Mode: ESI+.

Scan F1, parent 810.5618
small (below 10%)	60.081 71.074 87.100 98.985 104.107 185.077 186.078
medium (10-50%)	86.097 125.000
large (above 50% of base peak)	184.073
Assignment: Tentative composition C45H81NO9P+. Eluted at 201 s.
Peak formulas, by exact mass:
m/z 125.000 C2H6O4P+
m/z 86.097 C5H12N+
m/z 60.081 C3H10N+

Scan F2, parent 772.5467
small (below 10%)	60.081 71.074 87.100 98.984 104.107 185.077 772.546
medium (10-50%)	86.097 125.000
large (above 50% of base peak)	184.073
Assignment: Probably PC 34:3;O, C42H78NO9P, as [M+H]+. Confidence 0.87. Eluted at 201 s.
Peak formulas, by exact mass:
m/z 772.546 precursor
m/z 125.000 C2H6O4P+
m/z 86.097 C5H12N+
m/z 60.081 C3H10N+

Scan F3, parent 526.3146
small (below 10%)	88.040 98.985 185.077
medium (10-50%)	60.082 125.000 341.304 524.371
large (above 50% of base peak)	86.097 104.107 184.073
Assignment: Probably LPS 18:0, C24H48NO9P, as [M+H]+. Confidence 0.85. Eluted at 201 s.
Peak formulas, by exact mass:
m/z 125.000 C2H6O4P+
m/z 104.107 C5H14NO+
m/z 98.985 H4O4P+
m/z 88.040 C3H6NO2+
m/z 86.097 C5H12N+
m/z 60.082 C3H10N+

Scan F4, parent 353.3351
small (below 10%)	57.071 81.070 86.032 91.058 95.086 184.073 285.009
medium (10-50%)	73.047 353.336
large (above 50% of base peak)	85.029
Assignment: Fragments with one fitting formula: 95.086 C7H11+, 85.029 C4H5O2+. No formula scored well. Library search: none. Eluted at 202 s.

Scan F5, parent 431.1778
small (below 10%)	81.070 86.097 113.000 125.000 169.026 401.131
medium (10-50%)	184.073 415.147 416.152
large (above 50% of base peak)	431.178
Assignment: Fragments with one fitting formula: 86.097 C5H12N+, 81.070 C6H9+. No formula scored well. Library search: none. Eluted at 202 s.

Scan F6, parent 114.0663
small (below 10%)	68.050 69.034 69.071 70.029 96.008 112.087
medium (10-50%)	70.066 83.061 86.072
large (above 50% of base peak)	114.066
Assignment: Ion formula C4H8N3O+; adduct and structure open. Eluted at 202 s.

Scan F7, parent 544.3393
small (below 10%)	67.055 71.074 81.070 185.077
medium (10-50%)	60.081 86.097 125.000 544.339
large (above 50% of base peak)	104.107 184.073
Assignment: A weak lead: LPC 20:4, C28H50NO7P, [M+H]+. Confidence 0.62. Eluted at 202 s.
Peak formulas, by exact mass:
m/z 544.339 precursor
m/z 125.000 C2H6O4P+
m/z 104.107 C5H14NO+
m/z 86.097 C5H12N+
m/z 60.081 C3H10N+

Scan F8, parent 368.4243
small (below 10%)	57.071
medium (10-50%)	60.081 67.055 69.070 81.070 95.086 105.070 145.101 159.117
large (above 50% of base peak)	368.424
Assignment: Ion formula C25H54N+; adduct and structure open. A better scan would help confirm this. Eluted at 203 s.

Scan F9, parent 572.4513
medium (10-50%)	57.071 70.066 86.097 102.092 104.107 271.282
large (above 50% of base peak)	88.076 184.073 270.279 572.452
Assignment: Fragments with one fitting formula: 104.107 C5H14NO+, 102.092 C5H12NO+, 88.076 C4H10NO+, 86.097 C5H12N+, 70.066 C4H8N+, 57.071 C4H9+. Possible markers: 104.107 (choline), 70.066 (proline immonium). No formula scored well. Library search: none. Eluted at 203 s.

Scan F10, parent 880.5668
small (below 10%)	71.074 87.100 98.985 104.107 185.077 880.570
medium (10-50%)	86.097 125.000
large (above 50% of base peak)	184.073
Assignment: Tentative composition C46H84NNaO11P+. Another ion of the same compound would help confirm this. Confidence 0.77. Eluted at 203 s.
Peak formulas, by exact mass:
m/z 880.570 precursor
m/z 86.097 C5H12N+

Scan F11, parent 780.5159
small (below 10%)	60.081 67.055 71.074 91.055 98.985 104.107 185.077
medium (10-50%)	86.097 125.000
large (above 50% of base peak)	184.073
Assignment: Fragments with one fitting formula: 86.097 C5H12N+, 60.081 C3H10N+. No formula scored well. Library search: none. Eluted at 204 s.

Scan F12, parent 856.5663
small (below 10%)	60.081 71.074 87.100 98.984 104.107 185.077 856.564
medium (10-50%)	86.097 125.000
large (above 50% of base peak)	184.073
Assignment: Fragments with one fitting formula: 86.097 C5H12N+, 60.081 C3H10N+. No formula scored well. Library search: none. Eluted at 204 s.

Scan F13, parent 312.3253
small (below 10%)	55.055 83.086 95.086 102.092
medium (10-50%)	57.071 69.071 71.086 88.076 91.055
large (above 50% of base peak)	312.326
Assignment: C20H42NO+; most likely C20H41NO as [M+H]+. No structure assigned. Confidence 0.77. Eluted at 204 s.
Candidates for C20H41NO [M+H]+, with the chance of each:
Icosanamide, CCCCCCCCCCCCCCCCCCCC(N)=O, p=0.14
not listed, p=0.86
Peak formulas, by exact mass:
m/z 312.326 precursor
m/z 102.092 C5H12NO+
m/z 95.086 C7H11+
m/z 88.076 C4H10NO+
m/z 83.086 C6H11+
m/z 71.086 C5H11+
m/z 69.071 C5H9+
m/z 57.071 C4H9+
m/z 55.055 C4H7+

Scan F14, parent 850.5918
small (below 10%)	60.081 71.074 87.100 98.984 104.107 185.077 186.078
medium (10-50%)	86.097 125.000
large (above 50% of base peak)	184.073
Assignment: A weak lead: PC 40:6;O, C48H84NO9P, [M+H]+. Confidence 0.68. Eluted at 204 s.
Peak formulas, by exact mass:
m/z 125.000 C2H6O4P+
m/z 86.097 C5H12N+
m/z 60.081 C3H10N+

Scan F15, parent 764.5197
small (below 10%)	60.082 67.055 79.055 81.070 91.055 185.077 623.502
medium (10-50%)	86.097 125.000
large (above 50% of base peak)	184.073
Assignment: Tentative composition C43H75NO8P+. Confidence 0.76. Eluted at 205 s.
Peak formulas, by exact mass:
m/z 125.000 C2H6O4P+
m/z 91.055 C7H7+
m/z 86.097 C5H12N+
m/z 81.070 C6H9+
m/z 79.055 C6H7+
m/z 67.055 C5H7+
m/z 60.082 C3H10N+

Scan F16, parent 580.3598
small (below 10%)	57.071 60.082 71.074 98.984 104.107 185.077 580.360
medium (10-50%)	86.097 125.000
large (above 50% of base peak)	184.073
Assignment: C28H55NO9P+; most likely C28H54NO9P as [M+H]+. No structure assigned. Likely class: Glycerophospholipids. Confidence 0.81. Eluted at 205 s.
Peak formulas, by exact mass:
m/z 580.360 precursor
m/z 125.000 C2H6O4P+
m/z 104.107 C5H14NO+
m/z 86.097 C5H12N+
m/z 60.082 C3H10N+

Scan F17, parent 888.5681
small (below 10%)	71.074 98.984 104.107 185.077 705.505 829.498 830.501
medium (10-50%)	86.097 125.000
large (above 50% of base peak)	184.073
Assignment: Tentative composition C48H84NNaO10P+. Another ion of the same compound would help confirm this. Confidence 0.56. Eluted at 205 s.
Peak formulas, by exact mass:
m/z 829.498 C45H75NaO10P+ (C3H9N lost)
m/z 104.107 C5H14NO+
m/z 86.097 C5H12N+

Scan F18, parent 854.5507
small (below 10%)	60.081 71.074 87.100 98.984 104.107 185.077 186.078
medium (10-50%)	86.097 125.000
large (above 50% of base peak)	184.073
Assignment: A weak lead: PC 38:6;O3, C46H80NO11P, [M+H]+. Confidence 0.64. Eluted at 205 s.
Peak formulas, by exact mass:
m/z 125.000 C2H6O4P+
m/z 86.097 C5H12N+
m/z 60.081 C3H10N+

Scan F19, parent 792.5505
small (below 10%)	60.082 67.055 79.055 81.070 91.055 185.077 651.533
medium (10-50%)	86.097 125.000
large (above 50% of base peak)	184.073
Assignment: Tentative composition C45H79NO8P+. Confidence 0.85. Eluted at 206 s.
Peak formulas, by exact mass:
m/z 125.000 C2H6O4P+
m/z 91.055 C7H7+
m/z 86.097 C5H12N+
m/z 79.055 C6H7+
m/z 67.055 C5H7+
m/z 60.082 C3H10N+

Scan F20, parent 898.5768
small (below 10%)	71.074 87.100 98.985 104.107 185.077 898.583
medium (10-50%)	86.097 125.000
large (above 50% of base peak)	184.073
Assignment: Tentative composition C48H85NO12P+. Another ion of the same compound would help confirm this. Confidence 0.72. Eluted at 207 s.
Peak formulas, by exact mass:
m/z 898.583 precursor
m/z 125.000 C2H6O4P+
m/z 86.097 C5H12N+

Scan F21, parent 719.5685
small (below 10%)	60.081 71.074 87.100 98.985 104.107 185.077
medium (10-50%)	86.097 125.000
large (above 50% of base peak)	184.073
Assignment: C39H80N2O7P+; most likely C39H79N2O7P as [M+H]+. No structure assigned. Confidence 0.87. Eluted at 208 s.
Peak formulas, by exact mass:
m/z 125.000 C2H6O4P+
m/z 86.097 C5H12N+
m/z 60.081 C3H10N+

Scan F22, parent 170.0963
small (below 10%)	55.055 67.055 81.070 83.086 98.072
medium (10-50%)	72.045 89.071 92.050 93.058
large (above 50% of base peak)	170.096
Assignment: Ion formula C12H12N+; adduct and structure open. Eluted at 208 s.

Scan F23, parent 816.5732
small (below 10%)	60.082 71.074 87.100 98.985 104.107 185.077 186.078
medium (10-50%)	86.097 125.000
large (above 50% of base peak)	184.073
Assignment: Tentative composition C44H83NO10P+. Confidence 0.81. Eluted at 213 s.
Peak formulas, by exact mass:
m/z 125.000 C2H6O4P+
m/z 86.097 C5H12N+
m/z 60.082 C3H10N+

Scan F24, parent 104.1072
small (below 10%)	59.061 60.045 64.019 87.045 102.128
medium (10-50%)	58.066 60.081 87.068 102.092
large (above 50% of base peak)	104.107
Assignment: Tentative composition C5H14NO+. May be an in-source fragment. Eluted at 213 s.

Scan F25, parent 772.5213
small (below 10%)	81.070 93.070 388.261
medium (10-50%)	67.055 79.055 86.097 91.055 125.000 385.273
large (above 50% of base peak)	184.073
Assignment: Fragments with one fitting formula: 93.070 C7H9+, 91.055 C7H7+, 86.097 C5H12N+, 81.070 C6H9+, 79.055 C6H7+, 67.055 C5H7+. No formula scored well. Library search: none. Eluted at 214 s.

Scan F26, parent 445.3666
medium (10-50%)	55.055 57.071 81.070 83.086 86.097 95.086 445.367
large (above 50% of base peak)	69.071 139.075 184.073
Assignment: Fragments with one fitting formula: 95.086 C7H11+, 86.097 C5H12N+, 83.086 C6H11+, 81.070 C6H9+, 69.071 C5H9+, 57.071 C4H9+, 55.055 C4H7+. No formula scored well. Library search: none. Eluted at 215 s.

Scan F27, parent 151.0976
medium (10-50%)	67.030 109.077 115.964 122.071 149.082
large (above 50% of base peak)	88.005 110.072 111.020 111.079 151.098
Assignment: Ion formula C7H11N4+; adduct and structure open. Confidence 0.91. Eluted at 215 s.
Peak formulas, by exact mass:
m/z 151.098 precursor
m/z 122.071 C6H8N3+ (CH3N lost)
m/z 110.072 C5H8N3+ (C2H3N lost)
m/z 109.077 C6H9N2+ (CH2N2 lost)
m/z 67.030 C3H3N2+ (C4H8N2 lost)

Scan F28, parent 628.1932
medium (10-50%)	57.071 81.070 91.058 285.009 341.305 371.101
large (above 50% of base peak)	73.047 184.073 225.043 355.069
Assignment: Fragments with one fitting formula: 81.070 C6H9+, 57.071 C4H9+. No formula scored well. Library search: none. Eluted at 215 s.

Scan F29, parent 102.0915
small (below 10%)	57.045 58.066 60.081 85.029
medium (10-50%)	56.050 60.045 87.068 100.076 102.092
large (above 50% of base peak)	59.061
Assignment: Tentative composition C5H12NO+. Eluted at 217 s.

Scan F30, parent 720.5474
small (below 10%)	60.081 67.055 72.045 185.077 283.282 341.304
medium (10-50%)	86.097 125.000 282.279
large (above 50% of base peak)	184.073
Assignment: Fragments with one fitting formula: 86.097 C5H12N+, 72.045 C3H6NO+, 60.081 C3H10N+. No formula scored well. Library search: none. Eluted at 217 s.

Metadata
Species: Mus musculus
Instrument: Q Exactive
Study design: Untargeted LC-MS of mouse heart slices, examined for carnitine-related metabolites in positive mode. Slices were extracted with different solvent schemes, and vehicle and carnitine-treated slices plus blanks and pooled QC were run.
Latitude and longitude as deposited: 35.19 N, 97.44 W
Extract: methanol-water (1:1)
Method: C8 column, positive mode, Q Exactive
Material: heart slices
Project: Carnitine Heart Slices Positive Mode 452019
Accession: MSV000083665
